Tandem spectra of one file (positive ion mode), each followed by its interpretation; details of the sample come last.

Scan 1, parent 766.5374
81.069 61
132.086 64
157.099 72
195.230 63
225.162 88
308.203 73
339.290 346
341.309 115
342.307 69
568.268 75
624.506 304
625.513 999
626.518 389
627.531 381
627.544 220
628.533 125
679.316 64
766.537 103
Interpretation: Ion formula C43H77NO8P+; adduct and structure open. Retention time: 724 s. Energy setting: 15.

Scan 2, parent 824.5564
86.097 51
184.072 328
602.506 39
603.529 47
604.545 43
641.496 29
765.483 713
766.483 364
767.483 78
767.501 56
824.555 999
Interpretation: Ion formula C44H84KNO8P+; adduct and structure open. This ion alone may not settle the call. Retention time: 732 s. Energy setting: 15.

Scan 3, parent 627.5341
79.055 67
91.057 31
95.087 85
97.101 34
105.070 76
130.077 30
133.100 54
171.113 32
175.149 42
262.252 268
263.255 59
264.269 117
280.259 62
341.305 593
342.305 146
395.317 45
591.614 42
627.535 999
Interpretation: Ion formula probably C41H71O4+. Retention time: 755 s. Energy setting: 15.
Fragment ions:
m/z 79.055 C6H7+
m/z 97.101 C7H13+
m/z 105.070 C8H9+
m/z 341.305 C21H41O3+
m/z 395.317 C24H43O4+
m/z 627.535 C41H71O4+ (precursor)

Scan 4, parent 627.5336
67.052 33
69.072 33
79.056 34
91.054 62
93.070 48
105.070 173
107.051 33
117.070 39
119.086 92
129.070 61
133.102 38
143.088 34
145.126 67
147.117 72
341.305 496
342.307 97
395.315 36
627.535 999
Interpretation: Ion formula probably C41H71O4+. Retention time: 765 s. Energy setting: 15.
Fragment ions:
m/z 91.054 C7H7+
m/z 93.070 C7H9+
m/z 105.070 C8H9+
m/z 117.070 C9H9+
m/z 119.086 C9H11+
m/z 129.070 C10H9+
m/z 133.102 C10H13+
m/z 147.117 C11H15+
m/z 341.305 C21H41O3+
m/z 395.315 C24H43O4+
m/z 627.535 C41H71O4+ (precursor)

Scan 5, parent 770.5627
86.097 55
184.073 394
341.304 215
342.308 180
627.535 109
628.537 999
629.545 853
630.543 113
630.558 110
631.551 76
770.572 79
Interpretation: Neutral losses: C2H8NO4P to 629.545. No formula scored well. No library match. Retention time: 772 s. Energy setting: 15.

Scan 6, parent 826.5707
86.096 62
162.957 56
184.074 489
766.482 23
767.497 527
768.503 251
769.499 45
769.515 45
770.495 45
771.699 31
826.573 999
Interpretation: Neutral losses: C3H9N to 767.497. No formula scored well. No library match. Retention time: 781 s. Energy setting: 15.

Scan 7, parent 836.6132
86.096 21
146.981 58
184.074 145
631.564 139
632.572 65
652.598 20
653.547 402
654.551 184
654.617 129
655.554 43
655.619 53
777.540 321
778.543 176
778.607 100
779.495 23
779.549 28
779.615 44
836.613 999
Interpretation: Ion formula probably C46H88NNaO8P+. Likely class: Glycerophospholipids. Confidence 0.65. Retention time: 797 s. Energy setting: 15.
Fragment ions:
m/z 86.096 C5H12N+
m/z 631.564 C39H76NaO4+
m/z 654.617 C42H81NNaO2+
m/z 777.540 C43H79NaO8P+ (C3H9N lost)
m/z 778.607 C44H86NNaO6P+ (C2H2O2 lost)
m/z 836.613 C46H88NNaO8P+ (precursor)

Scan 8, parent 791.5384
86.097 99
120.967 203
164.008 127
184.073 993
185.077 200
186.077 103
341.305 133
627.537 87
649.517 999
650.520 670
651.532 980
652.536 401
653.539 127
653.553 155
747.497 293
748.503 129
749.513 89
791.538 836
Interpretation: Neutral losses: C2H8NO4P to 650.520. No formula scored well. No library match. Retention time: 798 s. Energy setting: 15.

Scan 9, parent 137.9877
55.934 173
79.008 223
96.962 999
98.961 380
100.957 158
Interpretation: Reads as inorganic or metal-containing ion. This scan alone may not settle the call. Confidence 0.78. Retention time: 833 s. Energy setting: 15.

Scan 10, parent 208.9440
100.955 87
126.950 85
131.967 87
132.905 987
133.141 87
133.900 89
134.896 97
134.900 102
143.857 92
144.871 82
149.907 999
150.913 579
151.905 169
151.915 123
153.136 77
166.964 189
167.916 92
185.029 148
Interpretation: Reads as inorganic or metal-containing ion. Confidence 0.80. Retention time: 834 s. Energy setting: 15.

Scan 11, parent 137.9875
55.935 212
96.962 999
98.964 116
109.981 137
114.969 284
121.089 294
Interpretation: Reads as inorganic or metal-containing ion. This scan alone may not settle the call. Confidence 0.78. Retention time: 841 s. Energy setting: 15.

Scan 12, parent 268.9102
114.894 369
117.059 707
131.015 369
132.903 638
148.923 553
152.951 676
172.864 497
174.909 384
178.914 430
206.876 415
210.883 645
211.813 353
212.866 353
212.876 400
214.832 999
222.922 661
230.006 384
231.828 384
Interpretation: No formula scored well. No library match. Retention time: 850 s. Energy setting: 15.

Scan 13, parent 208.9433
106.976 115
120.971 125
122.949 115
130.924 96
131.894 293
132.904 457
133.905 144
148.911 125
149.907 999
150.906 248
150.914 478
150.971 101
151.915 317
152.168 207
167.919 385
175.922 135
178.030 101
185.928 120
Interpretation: Reads as inorganic or metal-containing ion. This scan alone may not settle the call. Confidence 0.77. Retention time: 850 s. Energy setting: 15.

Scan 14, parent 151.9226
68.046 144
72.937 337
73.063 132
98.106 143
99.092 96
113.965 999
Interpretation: Reads as inorganic or metal-containing ion. This scan alone may not settle the call. Confidence 0.76. Retention time: 855 s. Energy setting: 15.

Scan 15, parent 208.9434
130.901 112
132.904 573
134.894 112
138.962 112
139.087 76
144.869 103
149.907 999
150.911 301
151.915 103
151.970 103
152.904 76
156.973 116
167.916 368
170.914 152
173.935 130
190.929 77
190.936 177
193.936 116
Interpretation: Reads as inorganic or metal-containing ion. Confidence 0.80. Retention time: 858 s. Energy setting: 15.

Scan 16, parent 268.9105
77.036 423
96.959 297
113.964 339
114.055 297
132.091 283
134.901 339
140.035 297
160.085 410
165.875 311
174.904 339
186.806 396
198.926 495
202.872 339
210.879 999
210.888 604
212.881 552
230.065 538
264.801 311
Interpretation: No formula scored well. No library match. Retention time: 866 s. Energy setting: 15.

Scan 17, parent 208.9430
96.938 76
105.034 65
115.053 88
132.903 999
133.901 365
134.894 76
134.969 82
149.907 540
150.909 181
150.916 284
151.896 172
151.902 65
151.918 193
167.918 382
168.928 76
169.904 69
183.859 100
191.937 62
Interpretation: Reads as inorganic or metal-containing ion. Confidence 0.80. Retention time: 875 s. Energy setting: 15.

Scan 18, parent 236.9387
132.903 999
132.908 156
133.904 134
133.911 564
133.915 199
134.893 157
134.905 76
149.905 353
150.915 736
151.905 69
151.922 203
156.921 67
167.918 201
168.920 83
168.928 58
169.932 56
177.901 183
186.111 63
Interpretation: Reads as inorganic or metal-containing ion. Confidence 0.80. Retention time: 883 s. Energy setting: 15.

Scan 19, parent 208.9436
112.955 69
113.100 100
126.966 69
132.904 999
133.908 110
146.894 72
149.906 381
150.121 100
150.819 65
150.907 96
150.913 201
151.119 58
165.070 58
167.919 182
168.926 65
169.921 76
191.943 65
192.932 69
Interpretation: Reads as inorganic or metal-containing ion. Confidence 0.80. Retention time: 886 s. Energy setting: 15.

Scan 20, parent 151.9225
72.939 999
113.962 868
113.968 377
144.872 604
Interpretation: Reads as inorganic or metal-containing ion. This scan alone may not settle the call. Confidence 0.78. Retention time: 886 s. Energy setting: 15.

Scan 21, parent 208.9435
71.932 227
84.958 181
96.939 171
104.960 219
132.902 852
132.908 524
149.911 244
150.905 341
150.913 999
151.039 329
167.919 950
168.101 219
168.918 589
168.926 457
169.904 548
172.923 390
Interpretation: Reads as inorganic or metal-containing ion. This scan alone may not settle the call. Confidence 0.78. Retention time: 899 s. Energy setting: 15.

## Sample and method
Mass spectrometer: Waters SYNAPT G2-S
